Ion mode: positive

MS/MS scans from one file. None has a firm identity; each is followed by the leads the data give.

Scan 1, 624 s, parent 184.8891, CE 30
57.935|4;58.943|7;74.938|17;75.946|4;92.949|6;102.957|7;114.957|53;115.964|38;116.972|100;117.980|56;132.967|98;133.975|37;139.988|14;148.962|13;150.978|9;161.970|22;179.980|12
Likely inorganic or metal-containing ion.

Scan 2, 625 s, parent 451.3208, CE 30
60.093|4;109.101|4 C8H13+;117.948|4;209.207|8;214.813|4;228.877|4;285.184|4;299.199|6;309.185|5;339.231|17;353.248|4 C24H33O2+ (loss of C6H10O);353.837|4;423.326|56 C29H43O2+ (loss of CO);433.310|11;436.161|4;451.320|100 C30H43O3+ precursor
Ion formula probably C30H43O3+.

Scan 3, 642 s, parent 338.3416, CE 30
55.055|9 C4H7+;57.071|19 C4H9+;67.055|8 C5H7+;69.071|27 C5H9+;71.086|15 C5H11+;81.071|16 C6H9+;83.086|24 C6H11+;85.102|6 C6H13+;93.070|8 C7H9+;95.086|17 C7H11+;97.102|22 C7H13+;100.076|7 C5H10NO+;109.102|11 C8H13+;111.081|7 C7H11O+;111.117|12 C8H15+;114.092|8 C6H12NO+;121.101|9 C9H13+;135.117|9 C10H15+;149.133|8 C11H17+;303.305|11 C22H39+ (loss of H2O + NH3);321.315|24;338.342|100 C22H44NO+ precursor
C22H44NO+; most likely C22H43NO as [M+H]+. No structure assigned. Class: Fatty Acyls.
